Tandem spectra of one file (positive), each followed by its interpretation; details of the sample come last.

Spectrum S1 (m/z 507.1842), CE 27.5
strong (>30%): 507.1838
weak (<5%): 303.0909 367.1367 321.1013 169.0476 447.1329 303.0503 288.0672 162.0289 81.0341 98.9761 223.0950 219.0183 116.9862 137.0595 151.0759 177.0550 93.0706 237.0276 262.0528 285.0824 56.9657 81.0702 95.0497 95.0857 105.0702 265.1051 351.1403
Small ions: 151.0759 C9H11O2+, 105.0702 C8H9+, 95.0857 C7H11+, 95.0497 C6H7O+, 81.0702 C6H9+, 81.0341 C5H5O+.

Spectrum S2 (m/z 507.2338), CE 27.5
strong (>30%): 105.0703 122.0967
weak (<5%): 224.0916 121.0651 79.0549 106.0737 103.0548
Candidate ion formulas, none certain: C25H35N2O9+, score 0.69. If C25H35N2O9+: fragment formulas: 224.0916 C11H14NO4+, 122.0967 C8H12N+, 105.0703 C8H9+.

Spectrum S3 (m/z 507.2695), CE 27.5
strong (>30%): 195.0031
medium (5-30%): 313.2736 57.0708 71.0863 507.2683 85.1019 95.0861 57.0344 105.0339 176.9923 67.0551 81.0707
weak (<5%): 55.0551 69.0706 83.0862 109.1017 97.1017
Probably LPG 16:0, C22H45O9P, as [M+Na]+. Confidence 0.86.
Fragment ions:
- m/z 55.0551 C4H7+
- m/z 57.0344 C3H5O+
- m/z 57.0708 C4H9+
- m/z 67.0551 C5H7+
- m/z 69.0706 C5H9+
- m/z 71.0863 C5H11+
- m/z 81.0707 C6H9+
- m/z 83.0862 C6H11+
- m/z 85.1019 C6H13+
- m/z 95.0861 C7H11+
- m/z 105.0339 C7H5O+
- m/z 176.9923 C3H7NaO5P+
- m/z 195.0031 C3H9NaO6P+
- m/z 313.2736 C19H37O3+
- m/z 507.2683 C22H45NaO9P+ (precursor)

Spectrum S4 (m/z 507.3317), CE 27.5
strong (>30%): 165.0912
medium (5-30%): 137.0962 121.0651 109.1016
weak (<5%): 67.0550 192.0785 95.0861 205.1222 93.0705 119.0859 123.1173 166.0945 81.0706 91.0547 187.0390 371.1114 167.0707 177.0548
Best ion formula, uncertain: C29H47O7+. Class: Prenol lipids. Confidence 0.87.
Fragment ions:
- m/z 67.0550 C5H7+
- m/z 109.1016 C8H13+
- m/z 121.0651 C8H9O+
- m/z 137.0962 C9H13O+
- m/z 165.0912 C10H13O2+

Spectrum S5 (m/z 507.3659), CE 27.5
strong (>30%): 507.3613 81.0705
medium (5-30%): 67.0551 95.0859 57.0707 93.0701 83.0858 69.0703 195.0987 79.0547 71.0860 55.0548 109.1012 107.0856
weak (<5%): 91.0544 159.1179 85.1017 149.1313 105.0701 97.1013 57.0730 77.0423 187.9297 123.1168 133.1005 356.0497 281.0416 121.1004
Small ions: 123.1168 C9H15+, 109.1012 C8H13+, 107.0856 C8H11+, 105.0701 C8H9+, 97.1013 C7H13+, 95.0859 C7H11+, 93.0701 C7H9+, 91.0544 C7H7+, 85.1017 C6H13+, 83.0858 C6H11+, 79.0547 C6H7+, 71.0860 C5H11+, 69.0703 C5H9+, 55.0548 C4H7+.

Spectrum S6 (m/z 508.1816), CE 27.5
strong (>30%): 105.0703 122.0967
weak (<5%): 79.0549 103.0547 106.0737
Small ions: 122.0967 C8H12N+, 105.0703 C8H9+.

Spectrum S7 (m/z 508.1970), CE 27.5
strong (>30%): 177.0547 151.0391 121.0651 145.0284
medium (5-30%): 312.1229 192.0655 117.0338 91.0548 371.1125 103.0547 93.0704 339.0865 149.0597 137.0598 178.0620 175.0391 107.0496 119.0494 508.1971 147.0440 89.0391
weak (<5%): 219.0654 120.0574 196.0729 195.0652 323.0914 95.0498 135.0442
Likely formula C28H29NO8 ([M+H]+, ion C28H30NO8+). Confidence 0.83.
Fragment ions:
- m/z 89.0391 C7H5+
- m/z 91.0548 C7H7+
- m/z 93.0704 C7H9+
- m/z 103.0547 C8H7+
- m/z 107.0496 C7H7O+
- m/z 117.0338 C8H5O+
- m/z 119.0494 C8H7O+
- m/z 121.0651 C8H9O+
- m/z 137.0598 C8H9O2+
- m/z 145.0284 C9H5O2+
- m/z 147.0440 C9H7O2+
- m/z 149.0597 C9H9O2+
- m/z 151.0391 C8H7O3+
- m/z 175.0391 C10H7O3+
- m/z 177.0547 C10H9O3+
- m/z 192.0655 C10H10NO3+
- m/z 219.0654 C12H11O4+
- m/z 312.1229 C18H18NO4+
- m/z 339.0865 C19H15O6+
- m/z 371.1125 C20H19O7+
- m/z 508.1971 C28H30NO8+ (precursor)

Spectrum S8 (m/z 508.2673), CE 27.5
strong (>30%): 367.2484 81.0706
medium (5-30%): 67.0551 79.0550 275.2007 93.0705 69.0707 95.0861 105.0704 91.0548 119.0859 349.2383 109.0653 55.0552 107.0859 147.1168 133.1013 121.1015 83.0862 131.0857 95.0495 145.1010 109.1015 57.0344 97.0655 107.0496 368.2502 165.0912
Precursor loses C2H8NO4P to 367.2484. Small ions: 147.1168 C11H15+, 145.1010 C11H13+, 133.1013 C10H13+, 131.0857 C10H11+, 121.1015 C9H13+, 119.0859 C9H11+, 109.1015 C8H13+, 109.0653 C7H9O+, 107.0859 C8H11+, 107.0496 C7H7O+, 105.0704 C8H9+, 95.0861 C7H11+, 95.0495 C6H7O+, 93.0705 C7H9+, 91.0548 C7H7+. Possible markers: 91.0548 (benzyl or tropylium).

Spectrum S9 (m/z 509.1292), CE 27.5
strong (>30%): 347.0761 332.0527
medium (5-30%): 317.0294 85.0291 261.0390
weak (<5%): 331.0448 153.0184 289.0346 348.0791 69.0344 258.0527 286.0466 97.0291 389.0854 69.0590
Tentatively COc1cc(-c2oc3c(OC)c(OC4OC(CO)C(O)C(O)C4O)cc(O)c3c(=O)c2O)ccc1O or a related isomer (C23H24O13, [M+H]+). Class: Flavonoids. Confidence 0.51.
Fragment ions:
- m/z 85.0291 C4H5O2+
- m/z 153.0184 C7H5O4+
- m/z 261.0390 C13H9O6+
- m/z 289.0346 C14H9O7+
- m/z 317.0294 C15H9O8+
- m/z 331.0448 C16H11O8+
- m/z 332.0527 C16H12O8+•
- m/z 347.0761 C17H15O8+

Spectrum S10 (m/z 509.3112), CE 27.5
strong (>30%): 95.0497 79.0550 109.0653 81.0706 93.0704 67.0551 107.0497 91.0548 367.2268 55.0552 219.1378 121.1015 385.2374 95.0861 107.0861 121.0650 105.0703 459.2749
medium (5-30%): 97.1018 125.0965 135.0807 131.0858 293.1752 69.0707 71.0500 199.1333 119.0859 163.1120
Best ion formula, uncertain: C28H45O8+. Confidence 0.78.
Fragment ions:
- m/z 55.0552 C4H7+
- m/z 67.0551 C5H7+
- m/z 69.0707 C5H9+
- m/z 71.0500 C4H7O+
- m/z 79.0550 C6H7+
- m/z 81.0706 C6H9+
- m/z 91.0548 C7H7+
- m/z 93.0704 C7H9+
- m/z 95.0497 C6H7O+
- m/z 95.0861 C7H11+
- m/z 97.1018 C7H13+
- m/z 105.0703 C8H9+
- m/z 107.0497 C7H7O+
- m/z 107.0861 C8H11+
- m/z 109.0653 C7H9O+
- m/z 119.0859 C9H11+
- m/z 121.0650 C8H9O+
- m/z 121.1015 C9H13+
- m/z 125.0965 C8H13O+
- m/z 131.0858 C10H11+
- m/z 135.0807 C9H11O+
- m/z 163.1120 C11H15O+
- m/z 199.1333 C11H19O3+
- m/z 219.1378 C14H19O2+
- m/z 293.1752 C17H25O4+
- m/z 459.2749 C27H39O6+ (loss of CH6O2)

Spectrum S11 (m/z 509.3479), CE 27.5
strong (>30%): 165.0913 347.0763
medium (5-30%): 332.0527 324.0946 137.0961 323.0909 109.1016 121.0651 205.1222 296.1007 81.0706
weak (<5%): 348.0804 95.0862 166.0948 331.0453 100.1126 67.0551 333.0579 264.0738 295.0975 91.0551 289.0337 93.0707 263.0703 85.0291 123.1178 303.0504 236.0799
Likely formula C29H48O7 ([M+H]+, ion C29H49O7+). Confidence 0.79.
Fragment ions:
- m/z 81.0706 C6H9+
- m/z 95.0862 C7H11+
- m/z 109.1016 C8H13+
- m/z 121.0651 C8H9O+
- m/z 137.0961 C9H13O+
- m/z 165.0913 C10H13O2+
- m/z 205.1222 C13H17O2+

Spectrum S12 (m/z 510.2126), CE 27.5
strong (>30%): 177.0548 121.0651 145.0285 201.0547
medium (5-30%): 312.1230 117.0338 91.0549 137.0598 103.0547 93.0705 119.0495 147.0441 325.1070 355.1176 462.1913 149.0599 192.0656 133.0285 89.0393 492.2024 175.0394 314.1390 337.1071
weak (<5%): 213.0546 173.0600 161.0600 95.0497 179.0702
[M+H]+ of C28H31NO8, probably Erythro-canabisine H, COc1cc(C(O)C(CO)Oc2ccc(C=CC(=O)NCCc3ccc(O)cc3)cc2OC)ccc1O. Class: Lignan glycosides. Confidence 0.73.
Chance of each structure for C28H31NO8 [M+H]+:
- Erythro-canabisine H, COc1cc(C(O)C(CO)Oc2ccc(C=CC(=O)NCCc3ccc(O)cc3)cc2OC)ccc1O 73%
- other 27%
Fragment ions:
- m/z 89.0393 C7H5+
- m/z 91.0549 C7H7+ benzyl/tropylium
- m/z 93.0705 C7H9+
- m/z 103.0547 C8H7+
- m/z 117.0338 C8H5O+
- m/z 119.0495 C8H7O+
- m/z 121.0651 C8H9O+ (piece *CCc1ccc(O)cc1)
- m/z 133.0285 C8H5O2+
- m/z 137.0598 C8H9O2+
- m/z 145.0285 C9H5O2+
- m/z 147.0441 C9H7O2+ coumaroyl acylium
- m/z 149.0599 C9H9O2+
- m/z 173.0600 C11H9O2+
- m/z 175.0394 C10H7O3+
- m/z 177.0548 C10H9O3+ feruloyl acylium
- m/z 192.0656 C10H10NO3+
- m/z 201.0547 C12H9O3+
- m/z 213.0546 C13H9O3+
- m/z 312.1230 C18H18NO4+ (piece *Oc1ccc(C=CC(=O)NCCc2ccc(O)cc2)cc1OC)
- m/z 314.1390 C18H20NO4+ (piece *Oc1ccc(C=CC(=O)NCCc2ccc(O)cc2)cc1OC)
- m/z 325.1070 C19H17O5+
- m/z 337.1071 C20H17O5+
- m/z 355.1176 C20H19O6+
- m/z 462.1913 C27H28NO6+ (loss of CH4O2)
- m/z 492.2024 C28H30NO7+ (loss of H2O)

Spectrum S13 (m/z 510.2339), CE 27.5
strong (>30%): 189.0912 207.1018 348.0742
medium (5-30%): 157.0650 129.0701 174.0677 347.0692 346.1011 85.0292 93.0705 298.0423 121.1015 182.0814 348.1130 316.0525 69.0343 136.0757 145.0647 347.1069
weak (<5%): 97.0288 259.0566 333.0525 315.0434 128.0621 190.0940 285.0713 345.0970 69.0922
Likely formula C25H32O10 ([M+NH4]+, ion C25H36NO10+). Confidence 0.89.
Chance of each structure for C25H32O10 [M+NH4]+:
- COc1cc(C2c3cc(O)ccc3CC(CO)C2COC2OC(CO)C(O)C(O)C2O)ccc1O 21%
- other 79%
Fragment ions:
- m/z 69.0343 C4H5O+
- m/z 85.0292 C4H5O2+
- m/z 93.0705 C7H9+
- m/z 97.0288 C5H5O2+
- m/z 121.1015 C9H13+
- m/z 129.0701 C10H9+
- m/z 145.0647 C10H9O+
- m/z 157.0650 C11H9O+
- m/z 174.0677 C11H10O2+•
- m/z 182.0814 C9H12NO3+
- m/z 189.0912 C12H13O2+
- m/z 207.1018 C12H15O3+

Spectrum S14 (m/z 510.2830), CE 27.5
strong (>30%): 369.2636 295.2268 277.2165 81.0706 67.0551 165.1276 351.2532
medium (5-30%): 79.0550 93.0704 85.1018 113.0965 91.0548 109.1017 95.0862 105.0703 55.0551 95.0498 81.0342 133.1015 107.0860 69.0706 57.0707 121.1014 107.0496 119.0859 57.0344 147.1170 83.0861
Precursor loses C2H8NO4P to 369.2636. Candidate ion formulas, none certain: C23H45NO9P+, score 0.53. If right, neutral C23H44NO9P, [M+H]+. If C23H45NO9P+: main product ions: 369.2636 C21H37O5+, 351.2532 C21H35O4+, 295.2268 C18H31O3+, 277.2165 C18H29O2+, 165.1276 C11H17O+, 147.1170 C11H15+, 133.1015 C10H13+, 121.1014 C9H13+, 119.0859 C9H11+, 113.0965 C7H13O+, 109.1017 C8H13+, 107.0860 C8H11+, 107.0496 C7H7O+, 105.0703 C8H9+, 95.0862 C7H11+, 95.0498 C6H7O+, 93.0704 C7H9+, 91.0548 C7H7+, 85.1018 C6H13+, 83.0861 C6H11+, 81.0706 C6H9+, 81.0342 C5H5O+, 79.0550 C6H7+, 69.0706 C5H9+, 67.0551 C5H7+, 57.0707 C4H9+, 57.0344 C3H5O+, 55.0551 C4H7+.

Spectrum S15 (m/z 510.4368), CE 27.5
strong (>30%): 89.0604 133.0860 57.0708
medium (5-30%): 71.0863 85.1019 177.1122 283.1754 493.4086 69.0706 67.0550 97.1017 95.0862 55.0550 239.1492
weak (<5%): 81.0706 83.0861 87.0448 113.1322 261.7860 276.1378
Tentatively CCCCCCCCCCCCCCCOCCOCCOCCOCCOCCOCCO or a related isomer (C27H56O7, [M+NH4]+). Class: Organooxygen compounds. Confidence 0.64.
Chance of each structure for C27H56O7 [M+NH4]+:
- CCCCCCCCCCCCCCCOCCOCCOCCOCCOCCOCCO 64%
- other 36%
Fragment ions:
- m/z 55.0550 C4H7+
- m/z 57.0708 C4H9+
- m/z 67.0550 C5H7+
- m/z 69.0706 C5H9+
- m/z 71.0863 C5H11+
- m/z 81.0706 C6H9+
- m/z 83.0861 C6H11+
- m/z 85.1019 C6H13+
- m/z 87.0448 C4H7O2+
- m/z 95.0862 C7H11+
- m/z 97.1017 C7H13+
- m/z 239.1492 C10H23O6+
- m/z 283.1754 C12H27O7+

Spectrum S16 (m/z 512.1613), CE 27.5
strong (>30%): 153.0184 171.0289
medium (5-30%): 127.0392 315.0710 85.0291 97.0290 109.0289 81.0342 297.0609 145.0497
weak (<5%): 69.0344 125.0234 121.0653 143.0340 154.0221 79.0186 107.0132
Tentatively 6-O-Galloylsucrose, O=C(OCC1OC(OC2(CO)OC(CO)C(O)C2O)C(O)C(O)C1O)c1cc(O)c(O)c(O)c1 or a related isomer (C19H26O15, [M+NH4]+). Confidence 0.52.
Chance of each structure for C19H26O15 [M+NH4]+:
- 6-O-Galloylsucrose, O=C(OCC1OC(OC2(CO)OC(CO)C(O)C2O)C(O)C(O)C1O)c1cc(O)c(O)c(O)c1 25%
- 6a(2)-O-Galloylsucrose, O=C(OCC1OC(CO)(OC2OC(CO)C(O)C(O)C2O)C(O)C1O)c1cc(O)c(O)c(O)c1 8%
- other 67%
Fragment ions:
- m/z 69.0344 C4H5O+
- m/z 81.0342 C5H5O+
- m/z 85.0291 C4H5O2+
- m/z 97.0290 C5H5O2+
- m/z 109.0289 C6H5O2+
- m/z 125.0234 C6H5O3+
- m/z 127.0392 C6H7O3+
- m/z 145.0497 C6H9O4+
- m/z 153.0184 C7H5O4+
- m/z 171.0289 C7H7O5+
- m/z 315.0710 C13H15O9+

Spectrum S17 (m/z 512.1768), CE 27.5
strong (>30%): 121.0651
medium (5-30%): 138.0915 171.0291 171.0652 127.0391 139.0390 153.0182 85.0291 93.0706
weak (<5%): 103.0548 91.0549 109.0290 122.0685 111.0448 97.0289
Best ion formula, uncertain: C23H30NO12+. Confidence 0.79.
Fragment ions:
- m/z 85.0291 C4H5O2+
- m/z 91.0549 C7H7+
- m/z 93.0706 C7H9+
- m/z 103.0548 C8H7+
- m/z 121.0651 C8H9O+
- m/z 127.0391 C6H7O3+
- m/z 139.0390 C7H7O3+
- m/z 153.0182 C7H5O4+
- m/z 171.0291 C7H7O5+
- m/z 171.0652 C8H11O4+

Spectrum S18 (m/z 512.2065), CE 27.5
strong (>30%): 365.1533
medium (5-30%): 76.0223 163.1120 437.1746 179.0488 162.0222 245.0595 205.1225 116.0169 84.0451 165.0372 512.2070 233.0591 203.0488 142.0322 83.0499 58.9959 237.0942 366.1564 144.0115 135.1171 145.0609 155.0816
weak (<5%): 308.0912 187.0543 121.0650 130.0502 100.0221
Likely formula C23H33N3O8S ([M+H]+, ion C23H34N3O8S+). Confidence 0.76.
Chance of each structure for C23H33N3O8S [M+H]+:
- CCCC(SCC(NC(=O)CCC(N)C(=O)O)C(=O)NCC(=O)O)C1(C)OC(=O)C2=C1CCC=C2 15%
- CC(C)(C)c1ccc(C(CC(=O)O)SCC(NC(=O)CCC(N)C(=O)O)C(=O)NCC(=O)O)cc1 (in silico) 5%
- other 80%
Fragment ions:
- m/z 58.9959 C2H3S+
- m/z 76.0223 C2H6NS+
- m/z 83.0499 C5H7O+
- m/z 84.0451 C4H6NO+
- m/z 100.0221 C4H6NS+
- m/z 116.0169 C4H6NOS+
- m/z 121.0650 C8H9O+
- m/z 130.0502 C5H8NO3+
- m/z 135.1171 C10H15+
- m/z 142.0322 C6H8NOS+
- m/z 144.0115 C5H6NO2S+
- m/z 145.0609 C5H9N2O3+
- m/z 155.0816 C7H11N2O2+
- m/z 162.0222 C5H8NO3S+
- m/z 163.1120 C11H15O+
- m/z 165.0372 C9H9OS+
- m/z 205.1225 C13H17O2+
- m/z 237.0942 C13H17O2S+
- m/z 308.0912 C10H18N3O6S+
- m/z 365.1533 C18H25N2O4S+
- m/z 437.1746 C21H29N2O6S+ (loss of C2H5NO2)
- m/z 512.2070 C23H34N3O8S+ (precursor)

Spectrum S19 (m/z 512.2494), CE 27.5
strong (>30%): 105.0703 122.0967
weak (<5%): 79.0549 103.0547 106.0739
Small ions: 122.0967 C8H12N+, 105.0703 C8H9+.

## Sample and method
Species named by the depositors: Persicaria chinensis
MS platform: Q Exactive
Data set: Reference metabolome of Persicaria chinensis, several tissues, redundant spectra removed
